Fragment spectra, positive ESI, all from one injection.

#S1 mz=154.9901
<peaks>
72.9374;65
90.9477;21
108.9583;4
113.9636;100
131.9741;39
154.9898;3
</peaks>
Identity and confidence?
Likely inorganic or metal-containing ion. Retention 261 s.

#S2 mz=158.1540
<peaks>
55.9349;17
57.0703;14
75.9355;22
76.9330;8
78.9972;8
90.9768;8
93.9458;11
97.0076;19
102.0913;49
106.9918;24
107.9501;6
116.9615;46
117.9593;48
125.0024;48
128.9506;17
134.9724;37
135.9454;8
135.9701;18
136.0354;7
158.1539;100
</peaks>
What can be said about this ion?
Ion formula probably C9H20NO+. Some main peaks are unassigned, so the spectrum may be mixed. Retention 272 s.

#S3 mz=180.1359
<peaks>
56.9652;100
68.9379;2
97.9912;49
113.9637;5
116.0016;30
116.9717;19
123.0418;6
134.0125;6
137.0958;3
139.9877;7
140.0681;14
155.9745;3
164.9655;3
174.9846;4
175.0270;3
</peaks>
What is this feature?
Ion formula C9H19NNaO+; adduct and structure open. This ion alone may not settle the call. Some main peaks are unassigned, so the spectrum may be mixed. Retention 277 s.

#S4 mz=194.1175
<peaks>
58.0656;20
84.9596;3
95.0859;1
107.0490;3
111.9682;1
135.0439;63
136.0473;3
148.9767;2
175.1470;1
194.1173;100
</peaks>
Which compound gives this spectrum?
[M]+ of C11H16NO2; best candidate, uncertain: (4-carboxyphenyl)methyl-trimethylazanium, C[N+](C)(C)Cc1ccc(C(=O)O)cc1. Retention 280 s.
Peak assignments: 194.1173 = C11H16NO2+ precursor | 135.0439 = C8H7O2+ (loss of C3H9N) | 107.0490 = C7H7O+ (loss of C4H9NO) | 58.0656 = C3H8N+ (loss of C8H8O2)
Chance of each structure for C11H16NO2 [M]+: (4-carboxyphenyl)methyl-trimethylazanium, C[N+](C)(C)Cc1ccc(C(=O)O)cc1, p=57% | (3-carboxyphenyl)methyl-trimethylazanium, C[N+](C)(C)Cc1cccc(C(=O)O)c1, p=6% | other, p=37%

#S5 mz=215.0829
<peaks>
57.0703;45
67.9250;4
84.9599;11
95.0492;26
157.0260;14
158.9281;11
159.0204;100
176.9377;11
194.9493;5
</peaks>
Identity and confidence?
Likely formula C10H15O3P ([M+H]+, ion C10H16O3P+). Retention 281 s.
Peak assignments: 159.0204 = C6H8O3P+ (loss of C4H8) | 57.0703 = C4H9+ (loss of C6H7O3P)
Chance of each structure for C10H15O3P [M+H]+: tert-butyl(phenoxy)phosphinic acid, CC(C)(C)P(=O)(O)Oc1ccccc1, p=16% | (2-tert-butylphenyl) dihydrogen phosphite, CC(C)(C)c1ccccc1OP(O)O, p=4% | other, p=80%

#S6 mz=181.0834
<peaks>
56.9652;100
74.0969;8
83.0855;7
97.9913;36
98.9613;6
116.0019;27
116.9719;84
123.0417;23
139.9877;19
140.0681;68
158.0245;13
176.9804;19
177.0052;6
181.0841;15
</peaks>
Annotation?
Unknown. Retention 282 s.

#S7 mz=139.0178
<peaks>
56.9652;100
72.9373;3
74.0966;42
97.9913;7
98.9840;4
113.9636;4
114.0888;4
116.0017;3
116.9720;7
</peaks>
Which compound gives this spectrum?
Likely inorganic or metal-containing ion. Retention 287 s.

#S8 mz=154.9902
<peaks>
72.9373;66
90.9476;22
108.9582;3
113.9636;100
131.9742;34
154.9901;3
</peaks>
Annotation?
Likely inorganic or metal-containing ion. Retention 291 s.

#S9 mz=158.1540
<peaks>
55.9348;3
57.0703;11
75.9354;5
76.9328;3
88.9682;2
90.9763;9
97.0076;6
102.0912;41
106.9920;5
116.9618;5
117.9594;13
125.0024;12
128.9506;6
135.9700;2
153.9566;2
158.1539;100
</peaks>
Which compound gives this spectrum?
Likely formula C9H19NO ([M+H]+, ion C9H20NO+). Retention 302 s.

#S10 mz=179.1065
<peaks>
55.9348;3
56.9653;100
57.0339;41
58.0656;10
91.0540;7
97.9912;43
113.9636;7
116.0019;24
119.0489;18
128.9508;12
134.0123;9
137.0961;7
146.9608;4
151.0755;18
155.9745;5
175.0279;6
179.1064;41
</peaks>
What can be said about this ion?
Likely formula C11H14O2 ([M+H]+, ion C11H15O2+). Some main peaks are unassigned, so the spectrum may be mixed. Retention 303 s.

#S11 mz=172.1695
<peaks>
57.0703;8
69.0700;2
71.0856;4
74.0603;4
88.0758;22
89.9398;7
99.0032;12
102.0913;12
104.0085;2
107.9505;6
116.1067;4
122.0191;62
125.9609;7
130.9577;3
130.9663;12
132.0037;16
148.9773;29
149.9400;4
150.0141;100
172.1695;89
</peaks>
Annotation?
Likely formula C10H21NO ([M+H]+, ion C10H22NO+). Some main peaks are unassigned, so the spectrum may be mixed. Retention 305 s.

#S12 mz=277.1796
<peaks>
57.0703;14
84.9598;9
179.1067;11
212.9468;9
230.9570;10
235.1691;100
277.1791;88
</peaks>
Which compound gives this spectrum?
[M+H]+ of C17H24O3; a weak lead is (2,6-ditert-butyl-4-formylphenyl) acetate, CC(=O)Oc1c(C(C)(C)C)cc(C=O)cc1C(C)(C)C or something close to it. Retention 306 s.
Peak assignments: 277.1791 = C17H25O3+ precursor | 235.1691 = C15H23O2+ (loss of C2H2O) | 179.1067 = C11H15O2+ (loss of C6H10O) | 57.0703 = C4H9+
Chance of each structure for C17H24O3 [M+H]+: (2,6-ditert-butyl-4-formylphenyl) acetate, CC(=O)Oc1c(C(C)(C)C)cc(C=O)cc1C(C)(C)C, p=21% | (2,4-ditert-butyl-6-formylphenyl) acetate, CC(=O)Oc1c(C=O)cc(C(C)(C)C)cc1C(C)(C)C, p=5% | (3,6-ditert-butyl-2-formylphenyl) acetate, CC(=O)Oc1c(C(C)(C)C)ccc(C(C)(C)C)c1C=O, p=3% | CC(=O)OC=C1C=C(C(C)(C)C)C(=O)C(C(C)(C)C)=C1, p=3% | other, p=68%

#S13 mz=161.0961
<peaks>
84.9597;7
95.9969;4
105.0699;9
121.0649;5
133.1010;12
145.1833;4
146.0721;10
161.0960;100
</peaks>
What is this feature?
Likely formula C11H12O ([M+H]+, ion C11H13O+). Retention 307 s.
Peak assignments: 161.0960 = C11H13O+ precursor | 146.0721 = C10H10O+• | 133.1010 = C10H13+ (loss of CO) | 121.0649 = C8H9O+ (loss of C3H4) | 105.0699 = C8H9+ (loss of C3H4O)
Chance of each structure for C11H12O [M+H]+: 6,7-dimethyl-2H-chromene, Cc1cc2c(cc1C)OCC=C2, p=7% | 4,7-dimethyl-1,3-dihydroinden-2-one, Cc1ccc(C)c2c1CC(=O)C2, p=3% | other, p=90%

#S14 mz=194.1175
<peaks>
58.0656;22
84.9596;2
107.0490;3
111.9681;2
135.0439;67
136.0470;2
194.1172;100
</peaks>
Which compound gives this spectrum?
[M]+ of C11H16NO2; best candidate, uncertain: (4-carboxyphenyl)methyl-trimethylazanium, C[N+](C)(C)Cc1ccc(C(=O)O)cc1. Retention 311 s.
Peak assignments: 194.1172 = C11H16NO2+ precursor | 135.0439 = C8H7O2+ (loss of C3H9N) | 107.0490 = C7H7O+ (loss of C4H9NO) | 58.0656 = C3H8N+ (loss of C8H8O2)
Chance of each structure for C11H16NO2 [M]+: (4-carboxyphenyl)methyl-trimethylazanium, C[N+](C)(C)Cc1ccc(C(=O)O)cc1, p=58% | (3-carboxyphenyl)methyl-trimethylazanium, C[N+](C)(C)Cc1cccc(C(=O)O)c1, p=6% | other, p=36%

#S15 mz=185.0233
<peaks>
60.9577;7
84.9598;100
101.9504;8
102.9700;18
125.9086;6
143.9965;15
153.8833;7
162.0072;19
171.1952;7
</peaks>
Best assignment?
Likely inorganic or metal-containing ion. Retention 312 s.

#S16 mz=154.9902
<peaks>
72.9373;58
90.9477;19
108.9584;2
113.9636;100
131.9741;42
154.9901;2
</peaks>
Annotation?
Likely inorganic or metal-containing ion. Retention 322 s.

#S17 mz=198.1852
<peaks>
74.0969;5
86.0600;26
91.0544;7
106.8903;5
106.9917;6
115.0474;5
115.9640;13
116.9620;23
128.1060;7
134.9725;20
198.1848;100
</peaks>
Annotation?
Ion formula probably C12H24NO+. Retention 331 s.

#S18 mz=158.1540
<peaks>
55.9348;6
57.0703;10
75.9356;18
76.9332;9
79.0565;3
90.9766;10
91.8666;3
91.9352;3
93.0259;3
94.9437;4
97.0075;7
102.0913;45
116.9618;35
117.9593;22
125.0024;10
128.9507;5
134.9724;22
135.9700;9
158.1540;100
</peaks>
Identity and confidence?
Likely formula C9H19NO ([M+H]+, ion C9H20NO+). Retention 333 s.

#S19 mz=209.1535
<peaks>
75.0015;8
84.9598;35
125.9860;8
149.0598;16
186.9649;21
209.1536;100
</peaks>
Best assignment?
Ion formula probably C13H21O2+. Retention 340 s.

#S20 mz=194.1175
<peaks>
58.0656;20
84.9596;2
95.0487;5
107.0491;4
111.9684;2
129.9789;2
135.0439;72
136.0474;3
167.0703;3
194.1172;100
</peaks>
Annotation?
[M]+ of C11H16NO2; best candidate, uncertain: (4-carboxyphenyl)methyl-trimethylazanium, C[N+](C)(C)Cc1ccc(C(=O)O)cc1. Retention 341 s.
Peak assignments: 194.1172 = C11H16NO2+ precursor | 135.0439 = C8H7O2+ (loss of C3H9N) | 107.0491 = C7H7O+ (loss of C4H9NO) | 95.0487 = C6H7O+ (loss of C5H9NO) | 58.0656 = C3H8N+ (loss of C8H8O2)
Chance of each structure for C11H16NO2 [M]+: (4-carboxyphenyl)methyl-trimethylazanium, C[N+](C)(C)Cc1ccc(C(=O)O)cc1, p=57% | (3-carboxyphenyl)methyl-trimethylazanium, C[N+](C)(C)Cc1cccc(C(=O)O)c1, p=6% | other, p=37%

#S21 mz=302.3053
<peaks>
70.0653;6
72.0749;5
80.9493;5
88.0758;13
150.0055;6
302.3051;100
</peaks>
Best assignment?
Likely formula C18H39NO2 ([M+H]+, ion C18H40NO2+). Retention 343 s.
Peak assignments: 302.3051 = C18H40NO2+ precursor | 88.0758 = C4H10NO+ | 70.0653 = C4H8N+
Chance of each structure: 2,2'-(Tetradecylimino)diethanol, CCCCCCCCCCCCCCN(CCO)CCO as [M+H]+, p=38% | stearic acid, CCCCCCCCCCCCCCCCCC(=O)O as [M+NH4]+, p=9% | other, p=53%

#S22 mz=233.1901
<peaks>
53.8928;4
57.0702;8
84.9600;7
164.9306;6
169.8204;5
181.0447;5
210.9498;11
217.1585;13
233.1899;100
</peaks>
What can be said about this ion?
Ion formula C16H25O+; adduct and structure open. A better scan would help confirm this. Retention 349 s.

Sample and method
Acquired on: Q Exactive
Method: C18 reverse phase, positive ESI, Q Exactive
Run type: standard
Project: ONR Primary Bile acids
Accession: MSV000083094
